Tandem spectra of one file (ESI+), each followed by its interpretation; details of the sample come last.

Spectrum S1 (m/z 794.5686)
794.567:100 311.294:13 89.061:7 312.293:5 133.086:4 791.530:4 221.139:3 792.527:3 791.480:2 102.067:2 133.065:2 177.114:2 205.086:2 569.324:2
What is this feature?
Best ion formula, uncertain: C45H81NO8P+. Estimated probability 0.56. RT = 7.2 min

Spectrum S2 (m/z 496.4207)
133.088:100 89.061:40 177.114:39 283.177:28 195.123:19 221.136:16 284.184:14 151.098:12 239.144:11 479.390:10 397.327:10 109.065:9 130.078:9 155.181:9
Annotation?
Best ion formula, uncertain: C26H58NO7+. A better scan would help confirm this. RT = 7.2 min

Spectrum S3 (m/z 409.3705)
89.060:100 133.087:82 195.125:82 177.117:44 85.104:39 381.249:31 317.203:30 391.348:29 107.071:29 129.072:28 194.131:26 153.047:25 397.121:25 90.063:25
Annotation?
Fragments with one fitting formula: 107.071 C4H11O3+, 89.060 C4H9O2+. Commonly read as 89.060 (polyethylene glycol unit), though other structures fit. No confident formula. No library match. RT = 7.3 min

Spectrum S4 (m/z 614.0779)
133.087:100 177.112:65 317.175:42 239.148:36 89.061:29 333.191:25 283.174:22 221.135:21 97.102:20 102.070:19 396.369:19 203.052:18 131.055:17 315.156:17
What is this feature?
Fragments with one fitting formula: 133.087 C6H13O3+, 97.102 C7H13+. Commonly read as 133.087 (polyethylene glycol unit), though other structures fit. No confident formula. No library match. RT = 7.3 min

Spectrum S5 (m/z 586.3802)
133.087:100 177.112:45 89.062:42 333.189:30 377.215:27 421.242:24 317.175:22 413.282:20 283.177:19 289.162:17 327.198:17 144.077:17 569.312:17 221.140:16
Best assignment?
Best ion formula, uncertain: C27H56NO12+. The call may need more than this one scan. RT = 7.4 min

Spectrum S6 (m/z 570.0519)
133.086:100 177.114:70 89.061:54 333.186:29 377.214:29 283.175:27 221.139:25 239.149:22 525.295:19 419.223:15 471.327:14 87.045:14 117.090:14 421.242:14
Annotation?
Fragments with one fitting formula: 133.086 C6H13O3+, 87.045 C4H7O2+. Commonly read as 133.086 (polyethylene glycol unit), though other structures fit. No confident formula. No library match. RT = 7.4 min

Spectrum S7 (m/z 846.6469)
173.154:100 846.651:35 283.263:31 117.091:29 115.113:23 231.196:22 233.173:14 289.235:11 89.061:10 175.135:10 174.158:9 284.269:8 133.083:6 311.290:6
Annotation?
Best ion formula, uncertain: C43H92NO14+. Class: Organooxygen compounds. Estimated probability 0.70. RT = 7.4 min.
Ranked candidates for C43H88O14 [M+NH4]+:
  CCCCOC(C)COC(C)COC(C)COC(C)COC(C)COC(C)COC(C)COC(C)COC(C)COC(C)COC(C)COC(C)COC(C)CO 26%
  CCCCOCC(C)OCC(C)OCC(C)OCC(C)OCC(C)OCC(C)OCC(C)OCC(C)OCC(C)OCC(C)OCC(C)OCC(C)OCC(C)O (in silico) 9%
  none of these 65%

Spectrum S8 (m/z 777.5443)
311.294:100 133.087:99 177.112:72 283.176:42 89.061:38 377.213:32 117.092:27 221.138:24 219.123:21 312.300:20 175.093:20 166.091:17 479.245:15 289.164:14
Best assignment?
Best ion formula, uncertain: C45H78O8P+. Another ion of the same compound would help confirm this. Estimated probability 0.51. RT = 7.4 min

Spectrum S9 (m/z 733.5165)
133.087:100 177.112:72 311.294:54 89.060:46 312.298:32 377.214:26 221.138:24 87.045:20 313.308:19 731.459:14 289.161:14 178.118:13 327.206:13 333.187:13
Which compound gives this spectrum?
Fragments with one fitting formula: 89.060 C4H9O2+. Commonly read as 89.060 (polyethylene glycol unit), though other structures fit. No confident formula. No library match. RT = 7.4 min

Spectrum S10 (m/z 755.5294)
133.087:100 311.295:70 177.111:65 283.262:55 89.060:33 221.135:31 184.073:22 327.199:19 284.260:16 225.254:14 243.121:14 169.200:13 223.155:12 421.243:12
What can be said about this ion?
Best ion formula, uncertain: C42H75O11+. Estimated probability 0.53. RT = 7.5 min

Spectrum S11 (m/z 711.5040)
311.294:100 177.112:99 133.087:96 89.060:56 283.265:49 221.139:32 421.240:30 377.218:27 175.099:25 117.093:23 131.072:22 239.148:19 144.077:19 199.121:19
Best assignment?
Fragments with one fitting formula: 133.087 C6H13O3+, 89.060 C4H9O2+. Commonly read as 133.087 (polyethylene glycol unit), 89.060 (polyethylene glycol unit), though other structures fit. No confident formula. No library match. RT = 7.5 min

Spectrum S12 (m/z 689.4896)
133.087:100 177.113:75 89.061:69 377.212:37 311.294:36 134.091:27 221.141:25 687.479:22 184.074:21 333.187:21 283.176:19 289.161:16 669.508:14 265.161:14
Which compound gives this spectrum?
Fragments with one fitting formula: 133.087 C6H13O3+, 89.061 C4H9O2+. Commonly read as 133.087 (polyethylene glycol unit), 89.061 (polyethylene glycol unit), though other structures fit. No confident formula. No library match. RT = 7.5 min

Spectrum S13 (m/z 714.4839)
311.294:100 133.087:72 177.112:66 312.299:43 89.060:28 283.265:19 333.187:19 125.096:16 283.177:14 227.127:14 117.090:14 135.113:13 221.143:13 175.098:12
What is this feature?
Fragments with one fitting formula: 133.087 C6H13O3+, 89.060 C4H9O2+. Commonly read as 133.087 (polyethylene glycol unit), 89.060 (polyethylene glycol unit), though other structures fit. No confident formula. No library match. RT = 7.5 min

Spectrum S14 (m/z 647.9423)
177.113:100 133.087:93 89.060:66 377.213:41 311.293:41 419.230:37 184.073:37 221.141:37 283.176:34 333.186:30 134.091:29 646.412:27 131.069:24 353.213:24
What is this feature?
Fragments with one fitting formula: 89.060 C4H9O2+. Commonly read as 89.060 (polyethylene glycol unit), though other structures fit. No confident formula. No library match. RT = 7.5 min

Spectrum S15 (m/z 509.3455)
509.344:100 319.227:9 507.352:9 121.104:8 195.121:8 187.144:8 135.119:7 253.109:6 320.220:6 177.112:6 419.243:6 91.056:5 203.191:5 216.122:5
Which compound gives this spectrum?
Best ion formula, uncertain: C29H49O7+. A better scan would help confirm this. RT = 7.6 min

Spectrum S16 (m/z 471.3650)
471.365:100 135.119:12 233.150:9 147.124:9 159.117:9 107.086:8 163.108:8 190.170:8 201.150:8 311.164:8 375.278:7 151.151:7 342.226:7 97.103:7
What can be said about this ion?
Best ion formula, uncertain: C25H52NaO6+. Another ion of the same compound would help confirm this. RT = 7.6 min

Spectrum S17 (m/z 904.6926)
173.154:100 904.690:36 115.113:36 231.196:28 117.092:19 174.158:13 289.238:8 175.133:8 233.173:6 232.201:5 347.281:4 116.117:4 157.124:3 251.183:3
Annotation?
Best ion formula, uncertain: C46H98NO15+. Estimated probability 0.66. RT = 7.6 min.
Ranked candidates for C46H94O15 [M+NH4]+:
  CCCCOCC(C)OCC(C)OCC(C)OCC(C)OCC(C)OCC(C)OCC(C)OCC(C)OCC(C)OCC(C)OCC(C)OCC(C)OCC(C)OCC(C)O 43%
  CCCCOC(C)COC(C)COC(C)COC(C)COC(C)COC(C)COC(C)COC(C)COC(C)COC(C)COC(C)COC(C)COC(C)COC(C)CO 9%
  none of these 48%

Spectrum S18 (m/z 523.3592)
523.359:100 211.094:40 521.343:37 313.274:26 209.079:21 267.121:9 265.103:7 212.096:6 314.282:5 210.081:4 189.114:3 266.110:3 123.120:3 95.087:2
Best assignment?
Best ion formula, uncertain: C28H52NaO7+. RT = 7.7 min

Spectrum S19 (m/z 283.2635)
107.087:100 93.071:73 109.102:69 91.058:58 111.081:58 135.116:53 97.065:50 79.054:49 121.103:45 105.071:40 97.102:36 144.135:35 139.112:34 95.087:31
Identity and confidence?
Composition C18H35O2+; not identified further. A better scan would help confirm this. Much of the strong signal is not assigned to this ion. RT = 7.7 min

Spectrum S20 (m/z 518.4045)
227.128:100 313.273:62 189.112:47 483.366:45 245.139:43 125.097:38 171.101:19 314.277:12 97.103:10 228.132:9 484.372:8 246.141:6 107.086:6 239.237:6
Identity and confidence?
Neutral losses: H2O + NH3 to 483.366. Best ion formula, uncertain: C28H56NO7+. RT = 7.7 min

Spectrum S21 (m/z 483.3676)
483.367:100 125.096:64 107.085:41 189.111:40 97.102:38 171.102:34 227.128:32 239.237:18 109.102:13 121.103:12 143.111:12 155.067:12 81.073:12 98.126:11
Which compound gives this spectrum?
Best ion formula, uncertain: C28H51O6+. May be an in-source fragment. RT = 7.7 min

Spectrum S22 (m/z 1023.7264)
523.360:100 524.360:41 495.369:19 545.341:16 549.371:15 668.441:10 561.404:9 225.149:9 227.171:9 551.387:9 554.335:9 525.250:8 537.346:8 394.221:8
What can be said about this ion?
Best ion formula, uncertain: C56H104NaO14+. A better scan would help confirm this. Much of the strong signal is not assigned to this ion. RT = 7.8 min

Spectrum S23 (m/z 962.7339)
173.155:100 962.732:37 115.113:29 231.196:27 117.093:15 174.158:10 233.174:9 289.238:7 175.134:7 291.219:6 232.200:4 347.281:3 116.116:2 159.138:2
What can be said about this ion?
Best ion formula, uncertain: C49H104NO16+. Estimated probability 0.50. RT = 7.8 min.
Ranked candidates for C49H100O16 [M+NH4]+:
  CCCCOCC(C)OCC(C)OCC(C)OCC(C)OCC(C)OCC(C)OCC(C)OCC(C)OCC(C)OCC(C)OCC(C)OCC(C)OCC(C)OCC(C)OCC(C)O (in silico) 13%
  none of these 87%

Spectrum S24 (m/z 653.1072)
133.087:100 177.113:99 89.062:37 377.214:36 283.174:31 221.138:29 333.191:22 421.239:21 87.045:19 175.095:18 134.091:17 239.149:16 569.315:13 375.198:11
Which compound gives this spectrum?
Fragments with one fitting formula: 87.045 C4H7O2+. No confident formula. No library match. RT = 7.8 min

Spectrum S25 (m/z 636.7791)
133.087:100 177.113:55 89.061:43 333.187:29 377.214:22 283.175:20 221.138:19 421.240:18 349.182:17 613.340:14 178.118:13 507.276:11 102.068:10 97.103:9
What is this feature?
Fragments with one fitting formula: 89.061 C4H9O2+. Commonly read as 89.061 (polyethylene glycol unit), though other structures fit. No confident formula. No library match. RT = 7.9 min

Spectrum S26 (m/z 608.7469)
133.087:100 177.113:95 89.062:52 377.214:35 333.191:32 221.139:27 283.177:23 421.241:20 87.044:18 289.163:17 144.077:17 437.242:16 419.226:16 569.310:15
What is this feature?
Fragments with one fitting formula: 144.077 C5H10N3O2+, 87.044 C4H7O2+. No confident formula. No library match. RT = 7.9 min

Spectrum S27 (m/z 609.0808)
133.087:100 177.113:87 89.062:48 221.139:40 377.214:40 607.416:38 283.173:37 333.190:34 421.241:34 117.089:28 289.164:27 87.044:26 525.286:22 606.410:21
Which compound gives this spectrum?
Fragments with one fitting formula: 133.087 C6H13O3+, 87.044 C4H7O2+. Commonly read as 133.087 (polyethylene glycol unit), though other structures fit. No confident formula. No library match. RT = 7.9 min

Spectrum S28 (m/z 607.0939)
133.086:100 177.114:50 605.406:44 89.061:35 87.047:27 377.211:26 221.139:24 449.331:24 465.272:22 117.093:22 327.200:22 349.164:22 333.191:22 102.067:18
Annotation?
Fragments with one fitting formula: 133.086 C6H13O3+, 89.061 C4H9O2+. Commonly read as 133.086 (polyethylene glycol unit), 89.061 (polyethylene glycol unit), though other structures fit. No confident formula. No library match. RT = 7.9 min

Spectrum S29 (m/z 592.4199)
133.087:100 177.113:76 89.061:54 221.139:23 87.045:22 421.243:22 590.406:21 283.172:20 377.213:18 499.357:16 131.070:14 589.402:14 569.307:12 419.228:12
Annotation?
Fragments with one fitting formula: 133.087 C6H13O3+. Commonly read as 133.087 (polyethylene glycol unit), though other structures fit. No confident formula. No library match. RT = 7.9 min

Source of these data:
Organism: Homo sapiens
Mass spectrometer: maXis
Sample metadata: material: hand skin swab; treatment: immunosuppressant therapy after organ transplant; side: Right; clinical group: transplant recipients, chronic illness; method: reverse phase C18, ESI positive, maXis Impact HD; time: lab visit; extract: methanol 100%
Data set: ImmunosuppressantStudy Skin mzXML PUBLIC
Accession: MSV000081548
